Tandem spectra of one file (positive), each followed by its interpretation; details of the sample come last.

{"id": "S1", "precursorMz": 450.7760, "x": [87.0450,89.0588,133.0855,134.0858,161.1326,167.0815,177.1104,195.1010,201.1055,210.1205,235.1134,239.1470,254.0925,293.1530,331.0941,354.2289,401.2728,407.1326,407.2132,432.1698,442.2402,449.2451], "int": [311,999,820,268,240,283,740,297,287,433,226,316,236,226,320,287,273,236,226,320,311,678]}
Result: Low-mass fragments fit 161.1326 C12H17+, 89.0588 C4H9O2+, 87.0450 C4H7O2+. Formula: undetermined. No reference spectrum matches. It comes off at 3.4 min.

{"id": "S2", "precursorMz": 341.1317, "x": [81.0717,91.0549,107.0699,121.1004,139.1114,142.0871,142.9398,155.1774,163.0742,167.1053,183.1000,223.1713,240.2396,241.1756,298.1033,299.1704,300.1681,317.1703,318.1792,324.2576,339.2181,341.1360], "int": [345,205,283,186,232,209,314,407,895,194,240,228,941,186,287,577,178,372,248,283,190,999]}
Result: Ion formula probably C15H21N2O7+. The call may need more than this one scan. Much of the strong signal is not assigned to this ion. It comes off at 5.1 min.

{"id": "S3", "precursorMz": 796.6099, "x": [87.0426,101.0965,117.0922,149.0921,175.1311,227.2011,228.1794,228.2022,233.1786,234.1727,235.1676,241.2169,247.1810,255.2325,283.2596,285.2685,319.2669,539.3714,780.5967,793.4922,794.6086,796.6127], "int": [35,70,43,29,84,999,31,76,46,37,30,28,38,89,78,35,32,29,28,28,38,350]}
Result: Tentatively CCCCCCCCCCCC(=O)OCCOCCOCCOCCOCCOCCOCCOCCOCCOC(=O)CCCCCCCCCCC or a related isomer (C42H82O12, [M+NH4]+). A better scan would help confirm this. It comes off at 9.0 min.
Peaks:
796.6127: C42H86NO12+ precursor
255.2325: C16H31O2+
227.2011: C14H27O2+
101.0965: C6H13O+
Chance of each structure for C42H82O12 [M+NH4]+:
0.51 CCCCCCCCCCCC(=O)OCCOCCOCCOCCOCCOCCOCCOCCOCCOC(=O)CCCCCCCCCCC
0.03 CCCCCCCCCCCCCC(=O)OCCOCCOCCOCCOCCOCCOCCOCCOCCOC(=O)CCCCCCCCC (in silico)
0.46 other

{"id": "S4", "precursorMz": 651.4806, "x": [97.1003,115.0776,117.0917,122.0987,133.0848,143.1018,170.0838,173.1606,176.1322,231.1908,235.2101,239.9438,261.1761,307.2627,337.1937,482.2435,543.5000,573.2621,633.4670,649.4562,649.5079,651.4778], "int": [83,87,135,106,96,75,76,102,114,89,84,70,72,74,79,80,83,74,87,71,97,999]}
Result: Losses from the precursor: H2O to 633.4670. Low-mass fragments fit 117.0917 C6H13O2+, 97.1003 C7H13+. Formula: undetermined. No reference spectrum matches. It comes off at 9.3 min.

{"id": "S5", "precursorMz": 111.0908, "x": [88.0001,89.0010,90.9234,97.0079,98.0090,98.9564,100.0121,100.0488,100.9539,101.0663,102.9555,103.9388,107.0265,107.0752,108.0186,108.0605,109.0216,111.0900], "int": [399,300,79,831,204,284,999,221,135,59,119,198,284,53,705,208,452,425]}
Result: Composition C6H11N2+; not identified further. A better scan would help confirm this. Much of the strong signal is not assigned to this ion. It comes off at 9.9 min.

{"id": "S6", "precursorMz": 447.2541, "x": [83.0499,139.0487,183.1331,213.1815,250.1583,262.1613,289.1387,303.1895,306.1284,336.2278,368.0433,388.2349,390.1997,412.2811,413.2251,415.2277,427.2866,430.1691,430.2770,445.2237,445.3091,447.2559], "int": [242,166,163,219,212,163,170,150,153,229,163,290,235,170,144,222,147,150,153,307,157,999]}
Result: Losses from the precursor: CH4O to 415.2277. Low-mass fragments fit 83.0499 C5H7O+. Formula: undetermined. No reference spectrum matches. It comes off at 4.2 min.

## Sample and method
Organism: Homo sapiens
MS platform: maXis
Study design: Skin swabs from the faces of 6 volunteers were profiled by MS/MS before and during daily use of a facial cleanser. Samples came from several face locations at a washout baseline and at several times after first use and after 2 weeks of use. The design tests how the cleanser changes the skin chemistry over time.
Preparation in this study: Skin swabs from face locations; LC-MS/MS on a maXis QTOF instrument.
Treatment: Colgate facial cleanser
Material: facial skin swab
Time: day 1, 0 hours after first use
Project: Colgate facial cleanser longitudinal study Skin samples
